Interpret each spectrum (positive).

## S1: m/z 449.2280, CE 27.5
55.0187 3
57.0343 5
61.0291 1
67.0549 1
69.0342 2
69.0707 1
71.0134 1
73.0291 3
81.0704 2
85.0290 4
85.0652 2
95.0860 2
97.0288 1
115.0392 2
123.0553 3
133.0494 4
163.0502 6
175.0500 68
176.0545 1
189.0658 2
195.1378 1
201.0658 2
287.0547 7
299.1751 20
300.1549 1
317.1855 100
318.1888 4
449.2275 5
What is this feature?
Tentative formulas, best first: C23H33N2O7+ (84% of fragment height). If right, neutral C23H32N2O7, [M+H]+. If C23H33N2O7+: fragment formulas: 317.1855 C18H25N2O3+, 299.1751 C18H23N2O2+, 175.0500 C9H7N2O2+, 163.0502 C8H7N2O2+, 57.0343 C3H5O+. Losses from the precursor: C5H8O4 to 317.1855.

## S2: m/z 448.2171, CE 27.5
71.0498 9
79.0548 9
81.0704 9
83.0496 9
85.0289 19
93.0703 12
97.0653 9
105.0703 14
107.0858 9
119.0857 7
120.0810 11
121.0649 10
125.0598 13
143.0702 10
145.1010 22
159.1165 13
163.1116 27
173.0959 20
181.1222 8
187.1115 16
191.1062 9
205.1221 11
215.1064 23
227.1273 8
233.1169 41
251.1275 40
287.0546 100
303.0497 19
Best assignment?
Likely formula C20H30O10 ([M+NH4]+, ion C20H34NO10+). Confidence 0.82.
Possible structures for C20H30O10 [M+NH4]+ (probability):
- 44% CC(C=CC(=O)O)=CC=CCC(OC1OC(CO)C(O)C(O)C1O)C(C)CC(=O)O
- 56% not listed
Fragment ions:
- 251.1275 C14H19O4+
- 233.1169 C14H17O3+
- 227.1273 C12H19O4+
- 215.1064 C14H15O2+
- 205.1221 C13H17O2+
- 191.1062 C12H15O2+
- 187.1115 C13H15O+
- 181.1222 C11H17O2+
- 173.0959 C12H13O+
- 163.1116 C11H15O+
- 159.1165 C12H15+
- 145.1010 C11H13+
- 143.0702 C7H11O3+
- 125.0598 C7H9O2+
- 121.0649 C8H9O+
- 119.0857 C9H11+
- 107.0858 C8H11+
- 105.0703 C8H9+
- 97.0653 C6H9O+
- 93.0703 C7H9+
- 85.0289 C4H5O2+
- 83.0496 C5H7O+
- 81.0704 C6H9+
- 79.0548 C6H7+
- 71.0498 C4H7O+

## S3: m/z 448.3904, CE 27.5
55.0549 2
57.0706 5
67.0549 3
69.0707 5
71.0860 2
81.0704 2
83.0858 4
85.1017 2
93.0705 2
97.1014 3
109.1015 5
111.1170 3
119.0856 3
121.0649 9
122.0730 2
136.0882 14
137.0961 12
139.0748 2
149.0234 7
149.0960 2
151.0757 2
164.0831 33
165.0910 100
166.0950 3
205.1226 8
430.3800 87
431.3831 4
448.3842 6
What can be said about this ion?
Tentative formulas, best first: C27H50N3O2+ (90% of fragment height). Losses from the precursor: H2O to 430.3800. Fragments with one fitting formula: 137.0961 C9H13O+, 121.0649 C8H9O+, 69.0707 C5H9+, 57.0706 C4H9+.

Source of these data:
Study organism: Coriandrum sativum
Acquired on: Q Exactive
Dataset: Reference metabolome of Coriandrum sativum, several tissues, redundant spectra removed
